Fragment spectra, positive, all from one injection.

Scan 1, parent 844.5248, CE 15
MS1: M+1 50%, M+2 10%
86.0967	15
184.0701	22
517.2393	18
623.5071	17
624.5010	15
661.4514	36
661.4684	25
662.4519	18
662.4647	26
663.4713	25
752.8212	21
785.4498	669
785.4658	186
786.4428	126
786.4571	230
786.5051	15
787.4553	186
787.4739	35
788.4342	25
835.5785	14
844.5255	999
A weak lead: PC 38:6, C46H80NO8P, [M+K]+. Another ion of the same compound would help confirm this. (p = 0.61). Eluted at 11.1 min.
Peaks: 785.4498 C43H71KO8P+ (C3H9N lost); 787.4553 C42H71KNO8P+•; 844.5255 precursor

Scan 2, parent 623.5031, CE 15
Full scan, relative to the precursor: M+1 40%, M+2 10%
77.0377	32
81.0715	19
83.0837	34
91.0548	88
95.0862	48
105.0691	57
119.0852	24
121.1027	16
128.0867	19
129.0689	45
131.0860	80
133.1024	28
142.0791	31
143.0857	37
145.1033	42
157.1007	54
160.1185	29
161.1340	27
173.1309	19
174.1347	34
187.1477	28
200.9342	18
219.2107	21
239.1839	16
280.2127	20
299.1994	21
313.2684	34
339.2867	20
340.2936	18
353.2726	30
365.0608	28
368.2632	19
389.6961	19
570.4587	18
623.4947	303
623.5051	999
Formula: undetermined. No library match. Eluted at 11.3 min.

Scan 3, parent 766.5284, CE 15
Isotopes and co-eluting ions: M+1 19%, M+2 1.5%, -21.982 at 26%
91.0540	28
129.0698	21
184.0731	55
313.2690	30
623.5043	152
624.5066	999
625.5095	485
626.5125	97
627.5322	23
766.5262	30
Ion formula probably C43H75NO8P+. The selected precursor is its M+2 isotope peak. Eluted at 11.3 min.

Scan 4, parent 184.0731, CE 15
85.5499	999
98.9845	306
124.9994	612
Composition C5H15NO4P+; not identified further. Possibly formed in the source. Much of the strong signal is not assigned to this ion. Eluted at 11.4 min.

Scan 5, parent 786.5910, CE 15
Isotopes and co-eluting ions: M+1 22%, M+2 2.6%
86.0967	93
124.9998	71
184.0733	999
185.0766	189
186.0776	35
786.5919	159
Probably PC 36:3, C44H82NO8P, as [M+H]+. The selected precursor is its M+2 isotope peak. (p = 0.82). Eluted at 11.5 min.

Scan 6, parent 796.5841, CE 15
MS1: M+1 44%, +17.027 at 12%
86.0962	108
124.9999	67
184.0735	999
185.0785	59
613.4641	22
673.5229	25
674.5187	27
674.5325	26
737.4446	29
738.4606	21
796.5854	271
Ion formula probably C45H83NO8P+. Likely class: Glycerophospholipids. (p = 0.88). Eluted at 11.5 min.
Peaks: 86.0962 C5H12N+; 124.9999 C2H6O4P+; 796.5854 precursor

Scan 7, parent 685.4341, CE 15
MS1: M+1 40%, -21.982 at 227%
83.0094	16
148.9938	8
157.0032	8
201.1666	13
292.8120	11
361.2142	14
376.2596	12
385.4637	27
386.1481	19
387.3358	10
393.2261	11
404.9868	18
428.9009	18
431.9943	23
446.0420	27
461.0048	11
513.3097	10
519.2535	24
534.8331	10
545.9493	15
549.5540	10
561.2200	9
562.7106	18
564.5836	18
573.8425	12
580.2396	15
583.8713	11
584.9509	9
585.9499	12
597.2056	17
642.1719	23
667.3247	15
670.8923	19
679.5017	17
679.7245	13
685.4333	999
Composition C42H63NaO4P+; not identified further. Another ion of the same compound would help confirm this. Eluted at 12.4 min.

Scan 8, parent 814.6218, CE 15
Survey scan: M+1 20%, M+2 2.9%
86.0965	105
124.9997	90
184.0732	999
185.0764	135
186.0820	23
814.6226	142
Probably PC 38:3, C46H86NO8P, as [M+H]+. The selected precursor is its M+2 isotope peak. (p = 0.81). Eluted at 12.4 min.

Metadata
Instrument: Waters SYNAPT G2-S
